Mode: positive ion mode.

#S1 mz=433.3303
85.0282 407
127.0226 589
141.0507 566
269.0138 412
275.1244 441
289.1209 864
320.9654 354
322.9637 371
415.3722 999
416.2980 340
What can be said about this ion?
Best ion formula, uncertain: C27H45O4+. A better scan would help confirm this. Some main peaks are unassigned, so the spectrum may be mixed. tR 83.7 min.

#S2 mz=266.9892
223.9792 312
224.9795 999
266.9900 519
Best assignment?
Reads as inorganic or metal-containing ion. tR 84.6 min.

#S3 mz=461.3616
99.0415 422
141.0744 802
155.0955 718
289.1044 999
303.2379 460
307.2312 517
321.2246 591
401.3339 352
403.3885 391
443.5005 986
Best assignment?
Best ion formula, uncertain: C29H49O4+. A better scan would help confirm this. Some main peaks are unassigned, so the spectrum may be mixed. tR 84.0 min.

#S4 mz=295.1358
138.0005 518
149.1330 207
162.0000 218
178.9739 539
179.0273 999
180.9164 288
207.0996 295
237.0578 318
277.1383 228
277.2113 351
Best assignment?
By mass alone: 149.1330 C11H17+. tR 83.8 min.

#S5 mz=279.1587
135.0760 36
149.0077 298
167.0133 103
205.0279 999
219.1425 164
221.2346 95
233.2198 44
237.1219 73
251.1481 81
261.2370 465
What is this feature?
The ion is C16H23O4+. A better scan would help confirm this. Some main peaks are unassigned, so the spectrum may be mixed. tR 84.2 min.

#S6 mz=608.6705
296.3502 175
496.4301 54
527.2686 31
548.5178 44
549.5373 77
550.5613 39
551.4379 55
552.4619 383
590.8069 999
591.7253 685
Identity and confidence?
Best ion formula, uncertain: C41H86NO+. A better scan would help confirm this. tR 83.2 min.

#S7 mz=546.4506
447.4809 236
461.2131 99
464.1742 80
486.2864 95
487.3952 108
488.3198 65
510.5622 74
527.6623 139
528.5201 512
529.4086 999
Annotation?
Best ion formula, uncertain: C34H60NO4+. A better scan would help confirm this. tR 83.4 min.

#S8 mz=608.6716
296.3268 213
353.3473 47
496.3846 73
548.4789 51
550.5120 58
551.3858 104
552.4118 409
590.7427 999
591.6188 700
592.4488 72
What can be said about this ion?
Best ion formula, uncertain: C41H86NO+. A better scan would help confirm this. tR 84.4 min.

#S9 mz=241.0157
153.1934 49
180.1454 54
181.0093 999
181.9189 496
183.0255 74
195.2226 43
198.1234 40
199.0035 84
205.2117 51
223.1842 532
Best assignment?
Reads as inorganic or metal-containing ion. A better scan would help confirm this. tR 85.1 min.

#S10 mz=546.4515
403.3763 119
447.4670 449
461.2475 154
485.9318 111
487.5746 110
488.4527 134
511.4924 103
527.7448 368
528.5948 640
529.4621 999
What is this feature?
Best ion formula, uncertain: C34H60NO4+. A better scan would help confirm this. Some main peaks are unassigned, so the spectrum may be mixed. tR 84.5 min.

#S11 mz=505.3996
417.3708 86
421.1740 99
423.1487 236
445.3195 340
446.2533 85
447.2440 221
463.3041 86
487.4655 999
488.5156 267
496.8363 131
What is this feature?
Best ion formula, uncertain: C30H53N2O4+. A better scan would help confirm this. Some main peaks are unassigned, so the spectrum may be mixed. tR 85.1 min.

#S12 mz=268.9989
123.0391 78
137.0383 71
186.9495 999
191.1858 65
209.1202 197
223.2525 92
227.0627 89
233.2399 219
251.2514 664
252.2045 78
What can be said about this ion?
Reads as salt cluster ion (C6H9O6Na4+). A better scan would help confirm this. tR 84.2 min.

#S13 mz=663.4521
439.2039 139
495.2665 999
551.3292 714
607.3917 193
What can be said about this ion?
Tentatively Tris(2,4-di-tert-butylphenyl)phosphate, CC(C)(C)c1ccc(OP(=O)(Oc2ccc(C(C)(C)C)cc2C(C)(C)C)Oc2ccc(C(C)(C)C)cc2C(C)(C)C)c(C(C)(C)C)c1 (C42H63O4P, [M+H]+). tR 84.9 min.
Assigned peaks: m/z 439.2039 C26H32O4P+; m/z 495.2665 C30H40O4P+; m/z 551.3292 C34H48O4P+; m/z 607.3917 C38H56O4P+
Structure candidates for C42H63O4P [M+H]+, most likely first: Tris(2,4-di-tert-butylphenyl)phosphate, CC(C)(C)c1ccc(OP(=O)(Oc2ccc(C(C)(C)C)cc2C(C)(C)C)Oc2ccc(C(C)(C)C)cc2C(C)(C)C)c(C(C)(C)C)c1, p=54%; tris(3,5-ditert-butylphenyl) phosphate, CC(C)(C)c1cc(OP(=O)(Oc2cc(C(C)(C)C)cc(C(C)(C)C)c2)Oc2cc(C(C)(C)C)cc(C(C)(C)C)c2)cc(C(C)(C)C)c1, p=4%; something else, p=42%

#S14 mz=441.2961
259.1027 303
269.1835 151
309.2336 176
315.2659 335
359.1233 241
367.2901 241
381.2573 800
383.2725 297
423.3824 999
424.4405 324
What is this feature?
Best ion formula, uncertain: C26H42NaO4+. Another ion of the same compound would help confirm this. Some main peaks are unassigned, so the spectrum may be mixed. tR 84.1 min.

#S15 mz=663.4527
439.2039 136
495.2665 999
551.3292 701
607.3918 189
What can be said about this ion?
Tentatively Tris(2,4-di-tert-butylphenyl)phosphate, CC(C)(C)c1ccc(OP(=O)(Oc2ccc(C(C)(C)C)cc2C(C)(C)C)Oc2ccc(C(C)(C)C)cc2C(C)(C)C)c(C(C)(C)C)c1 (C42H63O4P, [M+H]+). tR 83.8 min.
Assigned peaks: m/z 439.2039 C26H32O4P+; m/z 495.2665 C30H40O4P+; m/z 551.3292 C34H48O4P+; m/z 607.3918 C38H56O4P+
Structure candidates for C42H63O4P [M+H]+, most likely first: Tris(2,4-di-tert-butylphenyl)phosphate, CC(C)(C)c1ccc(OP(=O)(Oc2ccc(C(C)(C)C)cc2C(C)(C)C)Oc2ccc(C(C)(C)C)cc2C(C)(C)C)c(C(C)(C)C)c1, p=54%; tris(3,5-ditert-butylphenyl) phosphate, CC(C)(C)c1cc(OP(=O)(Oc2cc(C(C)(C)C)cc(C(C)(C)C)c2)Oc2cc(C(C)(C)C)cc(C(C)(C)C)c2)cc(C(C)(C)C)c1, p=4%; something else, p=42%

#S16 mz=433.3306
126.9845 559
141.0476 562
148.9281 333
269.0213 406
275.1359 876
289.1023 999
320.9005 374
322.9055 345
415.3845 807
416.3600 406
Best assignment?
Best ion formula, uncertain: C27H45O4+. Some main peaks are unassigned, so the spectrum may be mixed. tR 84.8 min.

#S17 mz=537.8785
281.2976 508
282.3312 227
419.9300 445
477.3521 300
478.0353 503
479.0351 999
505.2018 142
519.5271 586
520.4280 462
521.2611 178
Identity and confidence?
Reads as inorganic or metal-containing ion. A better scan would help confirm this. tR 84.7 min.

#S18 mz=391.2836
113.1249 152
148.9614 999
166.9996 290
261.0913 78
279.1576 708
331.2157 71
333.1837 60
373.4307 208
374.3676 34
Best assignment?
Best ion formula, uncertain: C24H39O4+. Some main peaks are unassigned, so the spectrum may be mixed. tR 84.9 min.

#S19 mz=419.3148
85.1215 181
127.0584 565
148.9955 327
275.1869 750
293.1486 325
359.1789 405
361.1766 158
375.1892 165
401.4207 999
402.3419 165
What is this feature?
Best ion formula, uncertain: C26H43O4+. A better scan would help confirm this. Some main peaks are unassigned, so the spectrum may be mixed. tR 83.9 min.

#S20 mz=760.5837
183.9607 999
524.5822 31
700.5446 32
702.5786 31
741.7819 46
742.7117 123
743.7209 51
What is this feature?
Best ion formula, uncertain: C42H83NO8P+. A better scan would help confirm this. Some main peaks are unassigned, so the spectrum may be mixed. tR 85.0 min.

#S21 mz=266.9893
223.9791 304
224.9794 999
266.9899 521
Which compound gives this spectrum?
Reads as inorganic or metal-containing ion. tR 83.5 min.

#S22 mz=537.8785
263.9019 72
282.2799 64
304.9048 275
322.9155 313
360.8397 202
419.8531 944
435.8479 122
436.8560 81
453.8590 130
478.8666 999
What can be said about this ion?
Reads as inorganic or metal-containing ion. tR 83.6 min.

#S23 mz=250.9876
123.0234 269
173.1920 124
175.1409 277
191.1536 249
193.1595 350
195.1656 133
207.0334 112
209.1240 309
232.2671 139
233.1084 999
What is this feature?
Reads as inorganic or metal-containing ion. A better scan would help confirm this. tR 83.7 min.

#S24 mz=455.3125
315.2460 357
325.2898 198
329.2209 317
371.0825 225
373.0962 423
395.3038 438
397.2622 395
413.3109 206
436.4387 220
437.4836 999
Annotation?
Best ion formula, uncertain: C27H44NaO4+. A better scan would help confirm this. Some main peaks are unassigned, so the spectrum may be mixed. tR 84.1 min.

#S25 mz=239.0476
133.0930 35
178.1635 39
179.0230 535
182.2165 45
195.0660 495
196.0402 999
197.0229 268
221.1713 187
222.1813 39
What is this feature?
Reads as inorganic or metal-containing ion. A better scan would help confirm this. tR 83.9 min.

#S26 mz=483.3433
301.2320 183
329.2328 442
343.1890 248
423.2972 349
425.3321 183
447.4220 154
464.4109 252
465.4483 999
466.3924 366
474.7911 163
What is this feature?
Best ion formula, uncertain: C29H48NaO4+. Another ion of the same compound would help confirm this. tR 84.3 min.

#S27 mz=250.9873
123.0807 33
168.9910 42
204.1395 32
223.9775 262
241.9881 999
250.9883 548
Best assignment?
Reads as inorganic or metal-containing ion. tR 84.8 min.

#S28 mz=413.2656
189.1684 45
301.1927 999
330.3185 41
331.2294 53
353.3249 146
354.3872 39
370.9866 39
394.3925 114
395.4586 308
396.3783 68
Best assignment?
Best ion formula, uncertain: C24H38NaO4+. A better scan would help confirm this. tR 84.5 min.
Structure candidates for C24H38O4 [M+Na]+, most likely first: Dioctyl Phthalate, CCCCCCCCOC(=O)c1ccccc1C(=O)OCCCCCCCC, p=19%; Diisooctyl phthalate, CC(C)CCCCCOC(=O)c1ccccc1C(=O)OCCCCCC(C)C, p=7%; something else, p=74%

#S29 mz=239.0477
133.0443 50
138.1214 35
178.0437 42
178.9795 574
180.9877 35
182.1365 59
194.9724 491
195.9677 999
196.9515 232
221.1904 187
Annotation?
Best ion formula, uncertain: C10H11N2O3S+. A better scan would help confirm this. Some main peaks are unassigned, so the spectrum may be mixed. tR 85.0 min.

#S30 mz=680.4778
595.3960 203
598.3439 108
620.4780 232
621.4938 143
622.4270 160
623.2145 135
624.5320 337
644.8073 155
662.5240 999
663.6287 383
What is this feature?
Best ion formula, uncertain: C42H67NO4P+. Another ion of the same compound would help confirm this. Some main peaks are unassigned, so the spectrum may be mixed. tR 83.9 min.

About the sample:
Species: Homo sapiens
MS platform: LTQ Orbitrap Velos
Sample: material: Calu-3 2B4 cells; method: lipidomics, positive mode; time: 0 hours; treatment: MERS-CoV delta4b mutant infection
Project: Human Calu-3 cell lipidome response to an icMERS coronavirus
